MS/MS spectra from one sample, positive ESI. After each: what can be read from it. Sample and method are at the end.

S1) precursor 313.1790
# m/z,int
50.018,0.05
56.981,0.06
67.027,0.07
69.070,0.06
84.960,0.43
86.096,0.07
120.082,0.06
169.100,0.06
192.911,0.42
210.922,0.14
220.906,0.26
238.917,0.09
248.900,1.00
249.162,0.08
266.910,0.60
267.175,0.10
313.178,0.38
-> Tentative composition C20H25O3+. This scan alone may not settle the call. Much of the strong signal is not assigned to this ion. Eluted at 3.2 min.

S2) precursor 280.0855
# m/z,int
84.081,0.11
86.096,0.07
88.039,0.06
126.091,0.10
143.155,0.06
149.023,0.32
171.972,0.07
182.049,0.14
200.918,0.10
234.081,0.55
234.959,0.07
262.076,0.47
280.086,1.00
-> Likely formula C11H13N5O2S ([M+H]+, ion C11H14N5O2S+). This scan alone may not settle the call. Confidence 0.85. Eluted at 3.2 min.
Structure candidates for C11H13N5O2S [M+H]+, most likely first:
CSc1nc(NCC=C(C)C(=O)O)c2[nH]cnc2n1 (in silico) (18%)
not listed (82%)
Peaks:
280.086 C11H14N5O2S+ precursor
262.076 C11H12N5OS+ (loss of H2O)
234.081 C10H12N5S+ (loss of CH2O2)
182.049 C6H8N5S+ (loss of C5H6O2)
126.091 C7H12NO+
88.039 C3H6NO2+
84.081 C5H10N+

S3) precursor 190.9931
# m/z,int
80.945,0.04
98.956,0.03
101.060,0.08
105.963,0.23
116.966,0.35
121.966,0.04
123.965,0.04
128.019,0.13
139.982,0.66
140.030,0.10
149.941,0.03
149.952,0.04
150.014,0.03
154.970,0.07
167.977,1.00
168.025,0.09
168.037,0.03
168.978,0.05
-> Reads as inorganic or metal-containing ion. Confidence 0.80. Eluted at 3.3 min.

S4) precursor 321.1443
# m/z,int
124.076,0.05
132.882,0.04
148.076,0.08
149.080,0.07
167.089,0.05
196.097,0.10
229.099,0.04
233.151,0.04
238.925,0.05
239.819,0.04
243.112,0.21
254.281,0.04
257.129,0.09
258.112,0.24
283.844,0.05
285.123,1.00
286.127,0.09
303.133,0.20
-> Likely formula C16H20N2O5 ([M+H]+, ion C16H21N2O5+). Confidence 0.86. Eluted at 3.3 min.
Peaks:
303.133 C16H19N2O4+ (loss of H2O)
285.123 C16H17N2O3+ (loss of 2 H2O)
258.112 C15H16NO3+ (loss of CH5NO2)
257.129 C15H17N2O2+ (loss of CH2O2 + H2O)
243.112 C14H15N2O2+ (loss of C2H6O3)
196.097 C10H14NO3+
149.080 C6H13O4+
148.076 C9H10NO+
124.076 C7H10NO+

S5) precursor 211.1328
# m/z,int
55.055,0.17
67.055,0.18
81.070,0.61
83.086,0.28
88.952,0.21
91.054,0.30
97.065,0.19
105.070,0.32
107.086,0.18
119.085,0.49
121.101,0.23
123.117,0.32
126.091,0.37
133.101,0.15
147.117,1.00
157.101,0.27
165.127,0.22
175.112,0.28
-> Mass differences fit 2 H2O to 175.112, CH2O2 to 165.127, 3 H2O to 157.101, CH2O2 + H2O to 147.117. Low-mass fragments fit 165.127 C11H17O+, 147.117 C11H15+, 133.101 C10H13+, 123.117 C9H15+, 121.101 C9H13+, 119.085 C9H11+, 107.086 C8H11+, 105.070 C8H9+, 97.065 C6H9O+, 91.054 C7H7+, 83.086 C6H11+, 81.070 C6H9+, 67.055 C5H7+, 55.055 C4H7+. No confident formula. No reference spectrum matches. Eluted at 3.4 min.

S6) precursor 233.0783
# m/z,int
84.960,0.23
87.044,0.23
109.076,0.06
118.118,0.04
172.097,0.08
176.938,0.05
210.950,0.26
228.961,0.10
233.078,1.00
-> Tentative composition C11H14NaO4+. This scan alone may not settle the call. Eluted at 3.4 min.

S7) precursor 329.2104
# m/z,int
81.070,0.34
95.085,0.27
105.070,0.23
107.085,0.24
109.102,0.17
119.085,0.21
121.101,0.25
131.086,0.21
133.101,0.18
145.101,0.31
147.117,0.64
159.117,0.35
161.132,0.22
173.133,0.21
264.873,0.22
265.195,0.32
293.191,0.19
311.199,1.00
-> Ion formula C21H29O3+; adduct and structure open. Confidence 0.99. Eluted at 3.5 min.
Peaks:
293.191 C21H25O+ (loss of 2 H2O)
265.195 C20H25+ (loss of CH2O2 + H2O)
173.133 C13H17+
161.132 C12H17+
159.117 C12H15+
147.117 C11H15+
145.101 C11H13+
133.101 C10H13+
131.086 C10H11+
121.101 C9H13+
119.085 C9H11+
109.102 C8H13+
107.085 C8H11+
105.070 C8H9+
95.085 C7H11+
81.070 C6H9+

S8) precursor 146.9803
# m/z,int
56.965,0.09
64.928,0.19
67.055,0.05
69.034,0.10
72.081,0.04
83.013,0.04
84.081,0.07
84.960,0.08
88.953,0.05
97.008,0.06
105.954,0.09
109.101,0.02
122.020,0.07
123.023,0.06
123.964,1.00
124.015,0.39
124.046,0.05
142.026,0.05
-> No confident formula. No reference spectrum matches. Eluted at 3.5 min.

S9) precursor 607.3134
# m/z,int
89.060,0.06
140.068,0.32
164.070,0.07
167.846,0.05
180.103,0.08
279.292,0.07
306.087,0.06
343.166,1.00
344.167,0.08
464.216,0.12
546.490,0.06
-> Likely formula C33H42N4O7 ([M+H]+, ion C33H43N4O7+). This scan alone may not settle the call. Confidence 0.75. Eluted at 3.5 min.
Peaks:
464.216 C26H30N3O5+
343.166 C19H23N2O4+
306.087 C17H12N3O3+
164.070 C9H10NO2+

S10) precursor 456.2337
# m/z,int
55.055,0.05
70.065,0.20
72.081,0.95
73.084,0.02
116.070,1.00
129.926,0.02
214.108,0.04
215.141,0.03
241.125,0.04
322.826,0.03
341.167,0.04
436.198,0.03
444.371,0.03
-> Low-mass fragments fit 116.070 C5H10NO2+, 72.081 C4H10N+, 70.065 C4H8N+. No confident formula. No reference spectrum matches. Eluted at 3.6 min.

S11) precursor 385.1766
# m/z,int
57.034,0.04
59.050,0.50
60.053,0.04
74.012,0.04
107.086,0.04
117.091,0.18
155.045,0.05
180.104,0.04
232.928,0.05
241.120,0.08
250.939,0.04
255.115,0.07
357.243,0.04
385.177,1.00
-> Tentative composition C21H25N2O5+. Confidence 0.68. Eluted at 3.8 min.
Peaks:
385.177 C21H25N2O5+ precursor
155.045 C6H7N2O3+
117.091 C6H13O2+
107.086 C8H11+
59.050 C3H7O+
57.034 C3H5O+

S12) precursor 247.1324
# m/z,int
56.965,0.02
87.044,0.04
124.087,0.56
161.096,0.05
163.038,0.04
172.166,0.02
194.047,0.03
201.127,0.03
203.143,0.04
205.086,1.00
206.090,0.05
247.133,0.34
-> Ion formula C15H19O3+; adduct and structure open. This scan alone may not settle the call. Confidence 0.97. Eluted at 3.9 min.
Peaks:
247.133 C15H19O3+ precursor
205.086 C12H13O3+ (loss of C3H6)
163.038 C9H7O3+ (loss of C6H12)
161.096 C11H13O+ (loss of C4H6O2)

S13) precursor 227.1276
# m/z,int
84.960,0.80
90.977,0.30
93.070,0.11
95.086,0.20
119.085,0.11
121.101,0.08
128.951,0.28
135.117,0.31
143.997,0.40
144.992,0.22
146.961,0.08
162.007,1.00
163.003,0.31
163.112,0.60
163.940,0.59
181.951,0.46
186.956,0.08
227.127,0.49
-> Tentative composition C12H19O4+. May be an in-source fragment. Much of the strong signal is not assigned to this ion. Eluted at 3.9 min.

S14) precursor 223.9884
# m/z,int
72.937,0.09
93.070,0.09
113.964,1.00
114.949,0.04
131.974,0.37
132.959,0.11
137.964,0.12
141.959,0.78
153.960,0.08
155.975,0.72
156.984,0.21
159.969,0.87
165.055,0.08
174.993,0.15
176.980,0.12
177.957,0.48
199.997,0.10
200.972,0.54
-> Reads as inorganic or metal-containing ion. Confidence 0.80. Eluted at 4.0 min.

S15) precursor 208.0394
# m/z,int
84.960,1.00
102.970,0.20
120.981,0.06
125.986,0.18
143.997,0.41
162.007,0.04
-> Reads as calcium adduct ion (CaC7H10N3O2+). Confidence 0.80. Eluted at 4.0 min.

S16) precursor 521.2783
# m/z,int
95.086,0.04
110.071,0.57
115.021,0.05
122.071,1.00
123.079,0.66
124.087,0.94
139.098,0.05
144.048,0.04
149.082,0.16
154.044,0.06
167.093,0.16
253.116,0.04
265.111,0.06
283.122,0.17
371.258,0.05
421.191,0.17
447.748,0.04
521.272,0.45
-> Low-mass fragments fit 124.087 C6H10N3+, 122.071 C6H8N3+, 110.071 C5H8N3+. Formula candidates: C26H41N4O5S+ 0.11. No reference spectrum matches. Eluted at 4.1 min.

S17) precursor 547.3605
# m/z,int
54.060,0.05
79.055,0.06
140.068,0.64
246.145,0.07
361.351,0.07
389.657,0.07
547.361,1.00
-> Tentative composition C30H52NaO7+. This scan alone may not settle the call. Eluted at 4.1 min.

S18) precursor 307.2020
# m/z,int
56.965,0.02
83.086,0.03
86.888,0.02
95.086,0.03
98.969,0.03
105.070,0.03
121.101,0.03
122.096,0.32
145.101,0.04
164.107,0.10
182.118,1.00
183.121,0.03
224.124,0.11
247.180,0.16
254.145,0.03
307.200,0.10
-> Tentative composition C17H27N2O3+. Confidence 0.51. Eluted at 4.1 min.
Peaks:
307.200 C17H27N2O3+ precursor
247.180 C15H23N2O+ (loss of C2H4O2)
182.118 C10H16NO2+
164.107 C10H14NO+
122.096 C8H12N+

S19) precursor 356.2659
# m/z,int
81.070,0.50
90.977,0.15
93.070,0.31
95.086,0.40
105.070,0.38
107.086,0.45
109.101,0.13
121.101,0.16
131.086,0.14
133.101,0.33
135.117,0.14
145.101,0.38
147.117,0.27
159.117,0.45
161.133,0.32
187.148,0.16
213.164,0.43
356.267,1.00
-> Tentative composition C24H35O2+. What was isolated is the M+1 isotope of that ion. Confidence 0.83. Eluted at 4.2 min.

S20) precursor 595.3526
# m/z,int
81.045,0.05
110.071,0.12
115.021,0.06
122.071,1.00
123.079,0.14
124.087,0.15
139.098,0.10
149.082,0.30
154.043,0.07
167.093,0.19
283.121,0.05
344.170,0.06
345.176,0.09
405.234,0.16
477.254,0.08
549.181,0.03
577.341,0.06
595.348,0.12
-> Low-mass fragments fit 167.093 C7H11N4O+, 149.082 C7H9N4+, 139.098 C6H11N4+, 124.087 C6H10N3+, 122.071 C6H8N3+, 110.071 C5H8N3+, 81.045 C4H5N2+. No confident formula. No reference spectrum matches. Eluted at 4.3 min.

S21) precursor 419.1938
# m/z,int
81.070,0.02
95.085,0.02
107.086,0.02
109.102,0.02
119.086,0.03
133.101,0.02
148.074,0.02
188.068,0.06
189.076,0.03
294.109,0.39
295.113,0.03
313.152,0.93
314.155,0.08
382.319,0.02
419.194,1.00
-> Tentative composition C23H28N2NaO4+. Confidence 0.64. Eluted at 4.5 min.
Peaks:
419.194 C23H28N2NaO4+ precursor
313.152 C16H22N2NaO3+
294.109 C16H17NNaO3+
188.068 C9H11NNaO2+

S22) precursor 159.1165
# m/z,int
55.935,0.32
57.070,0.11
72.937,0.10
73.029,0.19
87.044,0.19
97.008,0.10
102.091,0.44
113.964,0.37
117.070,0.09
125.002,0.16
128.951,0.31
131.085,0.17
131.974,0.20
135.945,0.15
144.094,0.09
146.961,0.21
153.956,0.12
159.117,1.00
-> Ion formula C12H15+; adduct and structure open. This scan alone may not settle the call. Much of the strong signal is not assigned to this ion. Eluted at 4.6 min.

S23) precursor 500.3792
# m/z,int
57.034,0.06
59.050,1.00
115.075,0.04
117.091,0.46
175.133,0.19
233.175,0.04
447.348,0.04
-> [M+NH4]+ of C24H50O9, probably PPG (8), CC(O)COC(C)COC(C)COC(C)COC(C)COC(C)COC(C)COC(C)CO. Confidence 0.72. Eluted at 4.6 min.
Structure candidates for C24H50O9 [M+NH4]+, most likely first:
PPG (8), CC(O)COC(C)COC(C)COC(C)COC(C)COC(C)COC(C)COC(C)CO (72%)
CC(O)COC(C)COC(C)COC(C)COCC(C)OCC(C)OCC(C)OCC(C)O (6%)
not listed (22%)
Peaks:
233.175 C12H25O4+
175.133 C9H19O3+
117.091 C6H13O2+
115.075 C6H11O2+
59.050 C3H7O+
57.034 C3H5O+

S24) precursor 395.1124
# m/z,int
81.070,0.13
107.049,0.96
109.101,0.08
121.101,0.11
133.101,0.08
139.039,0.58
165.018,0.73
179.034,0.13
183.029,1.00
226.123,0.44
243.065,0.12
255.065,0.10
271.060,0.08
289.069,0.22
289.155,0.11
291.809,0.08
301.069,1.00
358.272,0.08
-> Likely formula C22H18O7 ([M+H]+, ion C22H19O7+). Confidence 0.95. Eluted at 4.6 min.
Structure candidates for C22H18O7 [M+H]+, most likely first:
O=C1c2c(O)cc(O)c(Cc3ccccc3O)c2OC(c2ccc(O)cc2)C1O (in silico) (11%)
Gericudranin E, O=C1c2c(cc(O)c(Cc3ccc(O)cc3)c2O)OC(c2ccc(O)cc2)C1O (4%)
O=C1c2c(cc(O)c(Cc3ccccc3O)c2O)OC(c2ccc(O)cc2)C1O (in silico) (3%)
not listed (82%)
Peaks:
301.069 C16H13O6+ (loss of C6H6O)
271.060 C15H11O5+
255.065 C15H11O4+
243.065 C14H11O4+
183.029 C8H7O5+
179.034 C9H7O4+
165.018 C8H5O4+
139.039 C7H7O3+
133.101 C10H13+
107.049 C7H7O+
81.070 C6H9+

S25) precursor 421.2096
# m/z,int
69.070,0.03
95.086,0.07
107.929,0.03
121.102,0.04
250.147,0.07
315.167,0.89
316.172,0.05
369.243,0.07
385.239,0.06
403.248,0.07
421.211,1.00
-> Tentative composition C23H30N2NaO4+. Confidence 0.68. Eluted at 4.6 min.
Peaks:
421.211 C23H30N2NaO4+ precursor
315.167 C16H24N2NaO3+
121.102 C9H13+
95.086 C7H11+

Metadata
Organism or sample type: Mus musculus
MS platform: Q Exactive
Preparation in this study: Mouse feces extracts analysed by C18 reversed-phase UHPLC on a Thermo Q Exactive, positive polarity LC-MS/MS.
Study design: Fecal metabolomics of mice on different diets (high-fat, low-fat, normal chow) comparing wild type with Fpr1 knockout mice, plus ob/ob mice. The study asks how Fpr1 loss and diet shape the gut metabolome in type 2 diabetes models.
Sample metadata: material: feces; genotype: Fpr1 knockout; medium: high-fat diet
Dataset: SEED - Fpr1
Keywords: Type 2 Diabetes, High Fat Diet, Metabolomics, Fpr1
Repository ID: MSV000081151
